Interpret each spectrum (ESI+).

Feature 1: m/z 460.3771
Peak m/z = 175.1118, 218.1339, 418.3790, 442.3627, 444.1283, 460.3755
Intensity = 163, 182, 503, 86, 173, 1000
ann = C12H15O+, -, C28H50O2+•, -, -, precursor
What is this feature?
Best ion formula, uncertain: C29H50NO3+. This ion alone may not settle the call. Eluted at 3.5 min.

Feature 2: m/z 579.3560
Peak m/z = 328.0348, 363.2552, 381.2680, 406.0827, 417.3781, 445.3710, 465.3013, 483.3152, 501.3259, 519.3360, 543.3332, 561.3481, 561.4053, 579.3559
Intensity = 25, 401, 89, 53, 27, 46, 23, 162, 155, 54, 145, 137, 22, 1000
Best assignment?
Mass differences fit H2O to 561.3481, C2H4O2 to 519.3360. Eluted at 3.5 min.

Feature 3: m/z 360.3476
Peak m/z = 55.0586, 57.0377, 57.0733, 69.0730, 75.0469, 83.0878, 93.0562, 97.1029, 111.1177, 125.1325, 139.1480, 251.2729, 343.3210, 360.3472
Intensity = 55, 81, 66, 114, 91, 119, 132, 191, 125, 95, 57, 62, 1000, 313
ann = -, -, -, -, -, -, -, -, C8H15+, C9H17+, C10H19+, C18H35+, C21H43O3+, precursor
What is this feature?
A weak lead: MG O-18:1, C21H42O3, [M+NH4]+. A better scan would help confirm this. Eluted at 3.5 min.

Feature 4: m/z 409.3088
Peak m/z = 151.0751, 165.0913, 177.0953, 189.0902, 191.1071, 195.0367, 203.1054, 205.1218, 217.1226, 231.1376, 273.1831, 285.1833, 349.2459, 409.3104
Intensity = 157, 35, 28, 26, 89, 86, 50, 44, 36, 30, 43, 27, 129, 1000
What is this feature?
No annotation. Eluted at 3.6 min.

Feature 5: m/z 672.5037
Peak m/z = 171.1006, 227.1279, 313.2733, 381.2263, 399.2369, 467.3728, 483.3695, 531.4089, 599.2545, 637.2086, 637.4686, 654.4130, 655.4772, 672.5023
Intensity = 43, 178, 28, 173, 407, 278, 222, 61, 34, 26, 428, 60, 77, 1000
ann = -, C12H19O4+, C19H37O3+, -, C21H35O7+, C28H51O5+, C28H51O6+, -, -, -, C37H65O8+, -, C37H67O9+, precursor
Which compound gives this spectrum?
Best ion formula, uncertain: C37H70NO9+. Eluted at 3.6 min.

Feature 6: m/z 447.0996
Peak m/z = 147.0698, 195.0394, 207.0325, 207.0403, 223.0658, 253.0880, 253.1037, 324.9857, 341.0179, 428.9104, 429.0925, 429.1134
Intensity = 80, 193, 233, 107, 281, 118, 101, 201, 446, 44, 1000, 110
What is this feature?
Reads as siloxane background ion. Eluted at 3.6 min.

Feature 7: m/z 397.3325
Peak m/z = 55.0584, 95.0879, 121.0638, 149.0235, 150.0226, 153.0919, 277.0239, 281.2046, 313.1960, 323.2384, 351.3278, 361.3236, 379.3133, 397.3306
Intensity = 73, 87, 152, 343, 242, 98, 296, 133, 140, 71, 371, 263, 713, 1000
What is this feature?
Best ion formula, uncertain: C24H45O4+. A better scan would help confirm this. Eluted at 3.6 min.

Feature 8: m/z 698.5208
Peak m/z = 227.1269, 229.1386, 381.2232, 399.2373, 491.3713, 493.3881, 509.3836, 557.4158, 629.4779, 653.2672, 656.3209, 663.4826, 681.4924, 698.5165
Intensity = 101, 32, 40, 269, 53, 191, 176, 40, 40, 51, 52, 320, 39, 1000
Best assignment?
Mass differences fit H2O + NH3 to 663.4826. Eluted at 3.7 min.

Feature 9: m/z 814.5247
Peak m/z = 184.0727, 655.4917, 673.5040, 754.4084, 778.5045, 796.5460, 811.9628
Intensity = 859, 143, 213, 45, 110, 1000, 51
ann = C5H15NO4P+, -, C41H69O7+, -, C43H73NO9P+, -, -
Which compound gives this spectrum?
Best ion formula, uncertain: C43H77NO11P+. Eluted at 3.7 min.

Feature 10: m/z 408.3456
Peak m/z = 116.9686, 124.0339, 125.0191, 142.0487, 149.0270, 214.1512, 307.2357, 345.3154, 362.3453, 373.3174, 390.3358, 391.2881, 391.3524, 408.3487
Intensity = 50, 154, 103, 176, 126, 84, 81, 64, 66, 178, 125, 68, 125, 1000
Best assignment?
Best ion formula, uncertain: C25H46NO3+. A better scan would help confirm this. Eluted at 3.7 min.

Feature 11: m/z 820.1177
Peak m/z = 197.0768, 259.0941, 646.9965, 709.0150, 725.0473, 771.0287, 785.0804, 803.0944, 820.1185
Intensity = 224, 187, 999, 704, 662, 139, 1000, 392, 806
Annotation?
Mass differences fit NH3 to 803.0944, H2O + NH3 to 785.0804. Eluted at 3.7 min.

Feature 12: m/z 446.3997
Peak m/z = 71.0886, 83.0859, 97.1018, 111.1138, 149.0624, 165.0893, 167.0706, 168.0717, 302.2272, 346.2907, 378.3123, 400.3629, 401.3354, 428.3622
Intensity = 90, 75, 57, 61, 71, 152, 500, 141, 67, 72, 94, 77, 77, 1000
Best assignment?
Low-mass fragments fit 97.1018 C7H13+, 83.0859 C6H11+. Eluted at 3.7 min.

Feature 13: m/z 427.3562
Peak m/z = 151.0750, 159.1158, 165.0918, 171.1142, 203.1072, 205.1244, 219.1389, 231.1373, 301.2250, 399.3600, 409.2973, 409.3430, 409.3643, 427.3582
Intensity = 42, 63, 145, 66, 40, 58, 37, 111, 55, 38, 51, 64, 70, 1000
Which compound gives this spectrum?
Ion formula C29H47O2+; adduct and structure open. Eluted at 3.8 min.

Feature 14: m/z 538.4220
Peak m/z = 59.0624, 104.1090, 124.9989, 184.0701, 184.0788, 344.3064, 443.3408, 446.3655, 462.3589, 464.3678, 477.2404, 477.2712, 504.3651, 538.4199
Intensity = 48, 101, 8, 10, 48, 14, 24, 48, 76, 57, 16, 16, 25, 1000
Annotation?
Ion C28H61NO6P+, likely [M+H]+ of C28H60NO6P; structure open. Eluted at 3.8 min.

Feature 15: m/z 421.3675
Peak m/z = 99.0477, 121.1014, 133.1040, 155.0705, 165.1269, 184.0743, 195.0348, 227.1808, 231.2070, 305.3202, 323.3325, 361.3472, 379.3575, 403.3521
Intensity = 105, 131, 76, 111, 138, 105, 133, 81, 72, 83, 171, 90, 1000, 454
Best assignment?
Mass differences fit C2H2O to 379.3575. Low-mass fragments fit 121.1014 C9H13+. Eluted at 3.8 min.

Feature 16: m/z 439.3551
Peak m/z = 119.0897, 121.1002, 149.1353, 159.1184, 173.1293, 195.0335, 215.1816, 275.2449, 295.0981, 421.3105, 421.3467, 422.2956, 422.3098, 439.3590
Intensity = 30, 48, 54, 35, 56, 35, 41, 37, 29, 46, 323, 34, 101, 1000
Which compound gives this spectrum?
Ion formula C30H47O2+; adduct and structure open. Eluted at 3.8 min.

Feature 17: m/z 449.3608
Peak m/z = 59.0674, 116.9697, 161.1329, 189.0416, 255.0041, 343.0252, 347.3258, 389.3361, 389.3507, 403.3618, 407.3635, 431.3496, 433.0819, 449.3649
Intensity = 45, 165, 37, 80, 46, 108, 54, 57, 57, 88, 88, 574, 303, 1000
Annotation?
Mass differences fit H2O to 431.3496. Low-mass fragments fit 161.1329 C12H17+. Eluted at 3.8 min.

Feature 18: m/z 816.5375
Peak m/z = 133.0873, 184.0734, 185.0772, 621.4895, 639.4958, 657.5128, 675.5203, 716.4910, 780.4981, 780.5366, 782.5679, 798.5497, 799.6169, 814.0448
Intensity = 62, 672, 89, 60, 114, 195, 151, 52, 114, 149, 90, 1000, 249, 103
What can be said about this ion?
Best ion formula, uncertain: C43H79NO11P+. Eluted at 3.9 min.

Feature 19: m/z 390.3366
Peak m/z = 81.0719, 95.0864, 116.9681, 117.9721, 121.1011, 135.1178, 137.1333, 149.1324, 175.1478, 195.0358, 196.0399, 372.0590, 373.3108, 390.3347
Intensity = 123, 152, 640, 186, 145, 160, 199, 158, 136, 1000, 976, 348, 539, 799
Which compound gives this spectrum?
Best ion formula, uncertain: C25H44NO2+. Eluted at 3.9 min.

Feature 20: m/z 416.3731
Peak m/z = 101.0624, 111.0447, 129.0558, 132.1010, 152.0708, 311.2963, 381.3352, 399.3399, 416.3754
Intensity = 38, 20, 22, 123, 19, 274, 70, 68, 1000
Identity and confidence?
Low-mass fragments fit 129.0558 C6H9O3+, 111.0447 C6H7O2+. Eluted at 3.9 min.

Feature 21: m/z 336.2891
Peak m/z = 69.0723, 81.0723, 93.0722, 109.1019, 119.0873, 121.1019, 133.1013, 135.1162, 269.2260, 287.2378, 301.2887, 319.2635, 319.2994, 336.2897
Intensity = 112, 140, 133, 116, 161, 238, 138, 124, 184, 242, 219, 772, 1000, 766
ann = -, -, -, C8H13+, -, C9H13+, C10H13+, C10H15+, C20H29+, C20H31O+, -, C21H35O2+, -, precursor
Identity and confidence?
Ion formula C21H38NO2+; adduct and structure open. This ion alone may not settle the call. Eluted at 4.0 min.

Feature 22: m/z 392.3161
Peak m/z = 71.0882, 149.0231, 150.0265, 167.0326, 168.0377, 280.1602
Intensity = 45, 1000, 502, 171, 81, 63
ann = -, C8H5O3+, -, -, -, -
Best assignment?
Best ion formula, uncertain: C24H42NO3+. The call may need more than this one scan. Eluted at 4.1 min.

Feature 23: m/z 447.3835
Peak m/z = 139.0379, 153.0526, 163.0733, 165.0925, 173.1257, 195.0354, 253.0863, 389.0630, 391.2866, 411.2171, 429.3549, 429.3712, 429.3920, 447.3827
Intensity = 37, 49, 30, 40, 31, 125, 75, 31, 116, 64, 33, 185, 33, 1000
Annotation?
Ion C29H51O3+, likely [M+H]+ of C29H50O3; structure open. Eluted at 4.1 min.

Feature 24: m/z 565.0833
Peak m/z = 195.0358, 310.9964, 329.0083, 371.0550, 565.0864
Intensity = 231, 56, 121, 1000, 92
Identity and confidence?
Formula candidates: C27H22N2O8PS+ (96% of fragment height). Eluted at 4.1 min.

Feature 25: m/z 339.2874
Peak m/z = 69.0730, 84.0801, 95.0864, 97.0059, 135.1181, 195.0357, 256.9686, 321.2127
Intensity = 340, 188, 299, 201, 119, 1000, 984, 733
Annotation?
Low-mass fragments fit 95.0864 C7H11+, 84.0801 C5H10N+. Eluted at 4.1 min.

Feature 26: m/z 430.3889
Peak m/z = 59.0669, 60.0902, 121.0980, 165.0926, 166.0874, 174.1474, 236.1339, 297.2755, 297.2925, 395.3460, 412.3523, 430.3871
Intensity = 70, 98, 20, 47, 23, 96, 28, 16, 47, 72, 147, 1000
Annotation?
Best ion formula, uncertain: C25H52NO4+. A better scan would help confirm this. Eluted at 4.1 min.

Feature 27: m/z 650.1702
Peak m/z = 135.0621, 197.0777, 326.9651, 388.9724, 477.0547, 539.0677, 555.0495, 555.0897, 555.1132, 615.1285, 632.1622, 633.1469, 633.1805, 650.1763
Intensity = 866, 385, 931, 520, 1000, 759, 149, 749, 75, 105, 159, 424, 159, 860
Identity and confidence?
Mass differences fit NH3 to 633.1469, H2O to 632.1622. Eluted at 4.2 min.

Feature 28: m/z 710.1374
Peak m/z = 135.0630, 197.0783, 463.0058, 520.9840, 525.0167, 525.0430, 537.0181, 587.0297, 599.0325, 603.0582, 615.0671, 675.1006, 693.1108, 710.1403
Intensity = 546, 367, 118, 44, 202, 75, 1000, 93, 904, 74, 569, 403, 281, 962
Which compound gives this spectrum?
Formula candidates: C21H32N3O24+ (98% of fragment height). Mass differences fit NH3 to 693.1108, H2O + NH3 to 675.1006. Eluted at 4.2 min.

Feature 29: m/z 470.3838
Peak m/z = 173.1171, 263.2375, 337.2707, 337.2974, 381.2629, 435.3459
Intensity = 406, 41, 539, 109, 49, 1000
ann = C9H17O3+, C18H31O+, -, -, -, C27H47O4+
Which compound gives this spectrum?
Best ion formula, uncertain: C27H52NO5+. Eluted at 4.3 min.

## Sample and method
Organism: Rattus norvegicus
Method: QTOF positive mode
Material: mammary gland fat pad
Dataset: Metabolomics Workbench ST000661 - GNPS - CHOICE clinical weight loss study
